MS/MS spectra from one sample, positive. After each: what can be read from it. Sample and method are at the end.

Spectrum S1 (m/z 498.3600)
strong (>30%): 59.050 [C3H7O+] 117.091 [C6H13O2+]
medium (5-30%): 57.034 [C3H5O+] 115.075 [C6H11O2+] 175.133 [C9H19O3+]
weak (<5%): 64.978 68.080 90.977 92.986 117.099 134.907 394.934
-> Ion C24H52NO9+, likely [M+NH4]+ of C24H48O9; structure open. Class: Organooxygen compounds. Estimated probability 0.87. Retention 3.2 min.

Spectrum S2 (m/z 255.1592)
strong (>30%): 195.138 [C12H19O2+ (loss of C2H4O2)]
medium (5-30%): 57.070 [C4H9+] 95.086 [C7H11+] 109.101 [C8H13+] 137.096 [C9H13O+] 139.075 [C8H11O2+] 149.133 [C11H17+] 151.148 [C11H19+] 167.143 [C11H19O+ (loss of C3H4O3)] 196.141 255.159 [C14H23O4+ (precursor)]
weak (<5%): 83.086 107.086 111.080 125.096 [C8H13O+] 135.081 151.112 153.091 175.148 191.143 193.159 232.928 250.939
-> Ion C14H23O4+, likely [M+H]+ of C14H22O4; structure open. Estimated probability 0.90. Retention 3.3 min.

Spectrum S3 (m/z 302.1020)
strong (>30%): 256.061 [C14H10NO4+ (loss of C2H6O)] 274.071 [C14H12NO5+ (loss of C2H4)]
medium (5-30%): 89.023 [C3H5O3+] 257.064 275.074
-> Tentative composition C16H16NO5+. Estimated probability 0.82. Retention 3.2 min.
Ranked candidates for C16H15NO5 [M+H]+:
- CCOC(=O)c1cn2c(cc1=O)-c1cc(O)c(O)cc1CC2 (0.07)
- CCOC(=O)c1cn2c3c(cc(OC)cc3c1=O)C(=O)CC2 (0.07)
- something else (0.86)

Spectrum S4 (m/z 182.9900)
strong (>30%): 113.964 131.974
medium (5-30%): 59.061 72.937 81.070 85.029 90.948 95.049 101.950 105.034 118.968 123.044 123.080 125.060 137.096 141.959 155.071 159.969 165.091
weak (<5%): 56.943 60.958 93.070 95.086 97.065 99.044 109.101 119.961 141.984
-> Reads as inorganic or metal-containing ion. A better scan would help confirm this. Estimated probability 0.78. Retention 3.3 min.

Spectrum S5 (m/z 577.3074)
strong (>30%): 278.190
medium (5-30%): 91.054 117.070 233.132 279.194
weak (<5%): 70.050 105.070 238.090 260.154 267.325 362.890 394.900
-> Fragments with one fitting formula: 117.070 C9H9+, 91.054 C7H7+. No formula scored well. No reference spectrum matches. Retention 3.4 min.

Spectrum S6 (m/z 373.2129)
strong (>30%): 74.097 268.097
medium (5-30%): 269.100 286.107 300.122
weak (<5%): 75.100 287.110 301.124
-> Fragments with one fitting formula: 74.097 C4H12N+. Candidate ion formulas, none certain: C21H29N2O4+ (score 0.34, explains 52%). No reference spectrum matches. Retention 3.3 min.

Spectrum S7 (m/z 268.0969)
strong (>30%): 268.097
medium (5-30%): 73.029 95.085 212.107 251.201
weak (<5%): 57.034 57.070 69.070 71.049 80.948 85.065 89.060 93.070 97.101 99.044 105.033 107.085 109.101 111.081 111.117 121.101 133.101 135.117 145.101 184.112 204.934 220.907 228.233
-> Tentative composition C16H14NO3+. Retention 3.3 min.

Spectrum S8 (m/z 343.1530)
strong (>30%): 105.034 [C7H5O+] 163.076 [C10H11O2+]
medium (5-30%): 164.079
weak (<5%): 89.060 106.037 133.086
-> [M+H]+ of C20H22O5; best candidate, uncertain: Di(propylene glycol) dibenzoate, CC(COCC(C)OC(=O)c1ccccc1)OC(=O)c1ccccc1. Estimated probability 0.61. Retention 3.2 min.
Ranked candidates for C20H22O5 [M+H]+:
- Di(propylene glycol) dibenzoate, CC(COCC(C)OC(=O)c1ccccc1)OC(=O)c1ccccc1 (0.61)
- 2-(2-benzoyloxypropoxy)propyl benzoate, CC(COC(=O)c1ccccc1)OCC(C)OC(=O)c1ccccc1 (0.11)
- 3-(3-benzoyloxypropoxy)propyl benzoate, O=C(OCCCOCCCOC(=O)c1ccccc1)c1ccccc1 (0.10)
- 2-(1-benzoyloxypropan-2-yloxy)propyl benzoate, CC(COC(=O)c1ccccc1)OC(C)COC(=O)c1ccccc1 (0.09)
- something else (0.09)

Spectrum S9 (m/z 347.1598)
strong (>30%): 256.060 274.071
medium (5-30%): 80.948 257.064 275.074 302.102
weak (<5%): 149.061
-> Candidate ion formulas, none certain: C18H23N2O5+ (score 0.16, explains 38%). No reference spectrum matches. Retention 3.2 min.

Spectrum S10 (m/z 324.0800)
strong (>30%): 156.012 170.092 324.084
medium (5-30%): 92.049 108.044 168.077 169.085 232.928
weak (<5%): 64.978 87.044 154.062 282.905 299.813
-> Candidate ion formulas, none certain: C17H14N3O2S+ (score 0.81, explains 82%). The first would be C17H13N3O2S as [M+H]+. Assuming C17H14N3O2S+: assigned ions: 156.012 C6H6NO2S+, 108.044 C6H6NO+, 92.049 C6H6N+, 87.044 C4H7O2+. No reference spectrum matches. Retention 3.2 min.

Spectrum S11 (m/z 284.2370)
strong (>30%): 117.070 [C9H9+] 284.237 [C20H30N+ (precursor)]
medium (5-30%): 95.086 [C7H11+] 109.101 [C8H13+] 129.070 [C10H9+] 143.086 [C11H11+] 157.101 [C12H13+] 171.117 [C13H15+] 197.133 [C15H17+ (loss of C5H13N)]
weak (<5%): 55.055 58.066 [C3H8N+] 67.055 [C5H7+] 69.070 [C5H9+] 81.070 [C6H9+] 83.086 89.060 118.073 123.117 [C9H15+] 131.086 [C10H11+] 133.086 141.070 [C11H9+] 144.089 156.012 158.104 172.120 183.117 [C14H15+] 185.132 [C14H17+ (loss of C6H13N)] 239.148
-> Ion C20H30N+, likely [M+H]+ of C20H29N; structure open. Estimated probability 0.90. Retention 3.4 min.
Ranked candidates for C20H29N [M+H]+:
- CN(C)CCC=C1c2ccccc2CCC2CCCCC12 (0.28)
- something else (0.72)

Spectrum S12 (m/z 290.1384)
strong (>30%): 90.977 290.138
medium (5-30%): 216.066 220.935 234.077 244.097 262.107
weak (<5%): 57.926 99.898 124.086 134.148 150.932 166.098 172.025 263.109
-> Ion C16H20NO4+, likely [M+H]+ of C16H19NO4; structure open. Retention 3.3 min.

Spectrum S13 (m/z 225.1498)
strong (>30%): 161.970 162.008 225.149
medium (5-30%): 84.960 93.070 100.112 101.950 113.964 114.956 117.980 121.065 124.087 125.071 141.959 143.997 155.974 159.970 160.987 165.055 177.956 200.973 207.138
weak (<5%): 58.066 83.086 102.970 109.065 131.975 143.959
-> The ion is C13H21O3+. A better scan would help confirm this. Some main peaks are unassigned, so the spectrum may be mixed. Retention 3.3 min.

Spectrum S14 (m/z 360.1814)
strong (>30%): 105.034 [C7H5O+] 163.075 [C10H11O2+]
medium (5-30%): 149.059 [C9H9O2+] 164.079 314.101 315.105 332.113
weak (<5%): 60.081 64.908 67.042 71.049 90.977 150.819 293.006 299.910
-> Tentative composition C20H26NO5+. A better scan would help confirm this. Estimated probability 0.89. Retention 3.4 min.

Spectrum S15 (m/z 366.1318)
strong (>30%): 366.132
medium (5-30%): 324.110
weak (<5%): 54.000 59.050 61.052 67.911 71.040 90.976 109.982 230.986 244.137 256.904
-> The ion is C19H21NNaO5+. Another ion of the same compound would help confirm this. Retention 3.4 min.

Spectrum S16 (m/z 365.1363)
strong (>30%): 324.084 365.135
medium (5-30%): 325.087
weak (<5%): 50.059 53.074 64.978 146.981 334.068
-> Tentative composition C20H22NaO5+. A better scan would help confirm this. Retention 3.2 min.

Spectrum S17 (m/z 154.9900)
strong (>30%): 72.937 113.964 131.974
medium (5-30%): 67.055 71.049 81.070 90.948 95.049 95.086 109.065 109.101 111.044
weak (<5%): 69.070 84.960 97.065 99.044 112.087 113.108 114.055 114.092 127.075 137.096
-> Likely iron adduct ion: FeC4H7N2O+. Estimated probability 0.96. Retention 3.2 min.

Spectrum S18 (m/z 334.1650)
strong (>30%): 274.144 [C16H20NO3+ (loss of C2H4O2)] 288.123 [C16H18NO4+ (loss of C2H6O)]
medium (5-30%): 149.060 [C9H9O2+] 150.063 200.107 [C13H14NO+] 212.107 [C14H14NO+] 228.102 [C14H14NO2+] 229.109 [C14H15NO2+•] 246.113 [C14H16NO3+ (loss of C4H8O2)] 260.128 [C15H18NO3+ (loss of C3H6O2)] 275.148 289.126 302.138 [C17H20NO4+ (loss of CH4O)] 306.169 [C17H24NO4+ (loss of CO)] 334.165 [C18H24NO5+ (precursor)]
-> Ion C18H24NO5+, likely [M+H]+ of C18H23NO5; structure open. Estimated probability 0.88. Retention 3.3 min.

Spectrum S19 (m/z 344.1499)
strong (>30%): 298.107 [C17H16NO4+ (loss of C2H6O)] 316.118 [C17H18NO5+ (loss of C2H4)]
medium (5-30%): 105.034 [C7H5O+] 163.075 [C10H11O2+] 299.110 317.121
weak (<5%): 164.079 240.233
-> Ion C19H22NO5+, likely [M+H]+ of C19H21NO5; structure open. Estimated probability 0.83. Retention 3.3 min.

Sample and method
Organism: Homo sapiens
Instrument: Q Exactive
Extract: ethanol-water (9:1)
Method: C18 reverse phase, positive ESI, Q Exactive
Run type: standard
Tags: SEED, untargeted metabolomics, fecal
MassIVE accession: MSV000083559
